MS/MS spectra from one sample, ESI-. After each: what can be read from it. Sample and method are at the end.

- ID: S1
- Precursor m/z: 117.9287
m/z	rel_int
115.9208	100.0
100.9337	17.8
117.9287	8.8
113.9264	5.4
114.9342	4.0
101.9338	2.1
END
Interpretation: Likely inorganic or metal-containing ion.

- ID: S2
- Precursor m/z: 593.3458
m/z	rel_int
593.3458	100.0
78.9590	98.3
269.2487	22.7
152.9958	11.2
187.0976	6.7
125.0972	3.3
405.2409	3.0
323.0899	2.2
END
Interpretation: Tentatively the lipid PA 26:1;O2 (C29H55O10P, [M-H]-).
Fragment ions: 78.9590 = O3P- | 152.9958 = C3H6O5P- | 187.0976 = C9H15O4- | 269.2487 = C17H33O2- | 593.3458 = C29H54O10P- precursor

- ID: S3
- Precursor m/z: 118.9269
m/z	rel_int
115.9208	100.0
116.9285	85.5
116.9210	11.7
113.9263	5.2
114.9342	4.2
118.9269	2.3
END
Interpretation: Likely inorganic or metal-containing ion.

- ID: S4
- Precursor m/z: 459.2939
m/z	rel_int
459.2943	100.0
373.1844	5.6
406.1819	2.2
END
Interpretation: The ion is C28H43O3S-. A better scan would help confirm this.
Fragment ions: 373.1844 = C22H29O3S- loss of C6H14 | 459.2943 = C28H43O3S- precursor

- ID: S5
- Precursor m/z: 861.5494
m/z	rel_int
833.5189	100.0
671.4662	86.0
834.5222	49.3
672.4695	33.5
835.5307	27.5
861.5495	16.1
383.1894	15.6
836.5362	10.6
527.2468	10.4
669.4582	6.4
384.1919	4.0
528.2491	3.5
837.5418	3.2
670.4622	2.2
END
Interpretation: Tentatively the lipid PI 36:2 (C45H83O13P, [M-H]-).
Fragment ions: 669.4582 = C37H65O10- | 671.4662 = C37H68O8P- | 833.5189 = C43H78O13P- loss of C2H4 | 861.5495 = C45H82O13P- precursor

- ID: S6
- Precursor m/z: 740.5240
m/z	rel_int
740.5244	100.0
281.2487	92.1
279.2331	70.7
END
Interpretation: Ion C41H75NO8P-, likely [M-H]- of C41H76NO8P; structure open. Class: Glycerophospholipids.
Fragment ions: 279.2331 = C18H31O2- | 281.2487 = C18H33O2- | 740.5244 = C41H75NO8P- precursor

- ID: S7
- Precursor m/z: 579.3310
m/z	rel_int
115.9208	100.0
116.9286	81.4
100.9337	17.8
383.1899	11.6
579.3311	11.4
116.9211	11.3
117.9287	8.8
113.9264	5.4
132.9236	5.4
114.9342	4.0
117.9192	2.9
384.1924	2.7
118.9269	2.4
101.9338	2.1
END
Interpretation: The ion is C28H52O10P-. A better scan would help confirm this. Some main peaks are unassigned, so the spectrum may be mixed.

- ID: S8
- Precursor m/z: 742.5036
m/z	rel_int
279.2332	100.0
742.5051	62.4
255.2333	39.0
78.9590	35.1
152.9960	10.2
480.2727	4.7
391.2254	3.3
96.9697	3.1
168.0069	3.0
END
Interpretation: Ion C40H73NO9P-, likely [M-H]- of C40H74NO9P; structure open.
Fragment ions: 78.9590 = O3P- | 152.9960 = C3H6O5P- | 255.2333 = C16H31O2- | 279.2332 = C18H31O2- | 480.2727 = C22H43NO8P- | 742.5051 = C40H73NO9P- precursor
Structure candidates for C40H74NO9P [M-H]-, most likely first: 6% CCCCCC=CCC=CCCCCCCCC(=O)OC(COC(=O)CCCCCCCCCCCCCCC)COP(=O)(O)OCCNC=O (in silico) | 3% CCCCCC=CCC=CCCCCCCCC(=O)OC(COC(=O)CCCCCCCCCCCCCCC)COP(=O)(O)OCC(N)C=O (in silico) | 91% other

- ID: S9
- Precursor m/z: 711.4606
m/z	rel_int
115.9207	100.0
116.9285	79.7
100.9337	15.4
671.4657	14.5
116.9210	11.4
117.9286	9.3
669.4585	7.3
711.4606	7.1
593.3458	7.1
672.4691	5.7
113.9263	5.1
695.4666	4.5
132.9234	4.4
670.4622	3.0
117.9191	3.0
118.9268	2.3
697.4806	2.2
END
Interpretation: The ion is C39H68O9P-. A better scan would help confirm this. Some main peaks are unassigned, so the spectrum may be mixed.

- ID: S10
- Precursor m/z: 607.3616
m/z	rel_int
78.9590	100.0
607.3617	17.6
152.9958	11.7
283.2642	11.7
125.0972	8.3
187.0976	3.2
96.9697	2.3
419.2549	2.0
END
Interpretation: Tentatively the lipid PA 27:1;O2 (C30H57O10P, [M-H]-).
Fragment ions: 78.9590 = O3P- | 125.0972 = C8H13O- | 152.9958 = C3H6O5P- | 283.2642 = C18H35O2- | 607.3617 = C30H56O10P- precursor

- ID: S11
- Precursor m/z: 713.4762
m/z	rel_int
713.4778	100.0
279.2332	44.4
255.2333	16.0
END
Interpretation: Ion C39H70O9P-, likely [M-H]- of C39H71O9P; structure open. Class: Glycerophospholipids.
Fragment ions: 255.2333 = C16H31O2- | 279.2332 = C18H31O2- | 713.4778 = C39H70O9P- precursor

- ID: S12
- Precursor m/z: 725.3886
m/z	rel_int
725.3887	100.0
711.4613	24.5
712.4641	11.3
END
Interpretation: The ion is C34H62O14P-. A better scan would help confirm this.

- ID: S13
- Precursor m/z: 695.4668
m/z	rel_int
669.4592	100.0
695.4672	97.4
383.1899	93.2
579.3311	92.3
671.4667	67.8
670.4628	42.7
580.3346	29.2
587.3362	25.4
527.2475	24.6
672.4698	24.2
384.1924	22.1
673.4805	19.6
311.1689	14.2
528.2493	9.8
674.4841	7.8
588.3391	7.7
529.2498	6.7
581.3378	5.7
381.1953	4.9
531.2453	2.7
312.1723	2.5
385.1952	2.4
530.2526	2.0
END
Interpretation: The ion is C39H68O8P-. A better scan would help confirm this. Some main peaks are unassigned, so the spectrum may be mixed.

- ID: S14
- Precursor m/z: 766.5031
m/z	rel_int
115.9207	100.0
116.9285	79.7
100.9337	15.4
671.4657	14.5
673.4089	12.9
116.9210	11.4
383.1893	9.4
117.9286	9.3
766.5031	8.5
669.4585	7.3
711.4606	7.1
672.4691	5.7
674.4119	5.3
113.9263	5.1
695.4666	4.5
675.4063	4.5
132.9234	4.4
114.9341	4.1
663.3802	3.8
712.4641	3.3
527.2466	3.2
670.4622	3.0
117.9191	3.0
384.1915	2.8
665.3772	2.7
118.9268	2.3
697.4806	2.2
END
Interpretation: Best ion formula, uncertain: C42H73NO9P-. A better scan would help confirm this. Some main peaks are unassigned, so the spectrum may be mixed.

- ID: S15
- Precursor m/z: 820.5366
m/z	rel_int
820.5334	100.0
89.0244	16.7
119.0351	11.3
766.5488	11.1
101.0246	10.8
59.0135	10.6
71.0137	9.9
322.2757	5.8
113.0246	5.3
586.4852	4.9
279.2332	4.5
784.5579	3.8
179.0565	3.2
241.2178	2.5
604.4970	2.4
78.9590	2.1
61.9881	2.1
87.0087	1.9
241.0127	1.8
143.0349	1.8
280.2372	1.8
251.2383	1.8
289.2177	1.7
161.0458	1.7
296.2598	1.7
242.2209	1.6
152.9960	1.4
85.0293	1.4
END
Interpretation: Best ion formula, uncertain: C43H79ClNO11-.
Fragment ions: 59.0135 = C2H3O2- | 71.0137 = C3H3O2- | 78.9590 = CClO2- | 85.0293 = C4H5O2- | 87.0087 = C3H3O3- | 89.0244 = C3H5O3- | 101.0246 = C4H5O3- | 113.0246 = C5H5O3- | 119.0351 = C4H7O4- | 143.0349 = C6H7O4- | 152.9960 = C4H6ClO4- | 161.0458 = C6H9O5- | 179.0565 = C6H11O6- | 241.0127 = C7H10ClO7- | 241.2178 = C15H29O2- | 251.2383 = C17H31O- | 279.2332 = C18H31O2- | 289.2177 = C19H29O2- | 296.2598 = C18H34NO2- | 322.2757 = C20H36NO2- | 766.5488 = C43H76NO10- loss of H3ClO | 784.5579 = C43H78NO11- loss of HCl | 820.5334 = C43H79ClNO11- precursor

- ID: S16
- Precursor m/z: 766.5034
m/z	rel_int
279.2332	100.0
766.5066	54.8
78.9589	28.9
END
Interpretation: Tentatively the lipid PS O-36:5 (C42H74NO9P, [M-H]-).
Fragment ions: 78.9589 = O3P- | 279.2332 = C18H31O2- | 766.5066 = C42H73NO9P- precursor

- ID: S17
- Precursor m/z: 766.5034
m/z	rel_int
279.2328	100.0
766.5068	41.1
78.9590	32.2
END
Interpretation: Tentatively the lipid PS O-36:5 (C42H74NO9P, [M-H]-).
Fragment ions: 78.9590 = O3P- | 279.2328 = C18H31O2- | 766.5068 = C42H73NO9P- precursor

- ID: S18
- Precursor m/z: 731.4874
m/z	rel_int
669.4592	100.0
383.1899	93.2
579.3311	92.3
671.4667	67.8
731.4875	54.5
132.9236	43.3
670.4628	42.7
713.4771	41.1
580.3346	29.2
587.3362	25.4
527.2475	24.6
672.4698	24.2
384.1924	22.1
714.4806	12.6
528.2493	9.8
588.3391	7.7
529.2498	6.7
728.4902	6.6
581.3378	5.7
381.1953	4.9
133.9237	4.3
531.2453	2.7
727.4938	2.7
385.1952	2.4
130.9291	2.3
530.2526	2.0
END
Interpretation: The ion is C39H72O10P-. A better scan would help confirm this.

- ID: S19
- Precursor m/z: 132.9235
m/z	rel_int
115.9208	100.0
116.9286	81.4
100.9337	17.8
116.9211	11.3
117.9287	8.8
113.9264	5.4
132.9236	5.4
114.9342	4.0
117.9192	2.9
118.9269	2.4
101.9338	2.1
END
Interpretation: Likely inorganic or metal-containing ion.
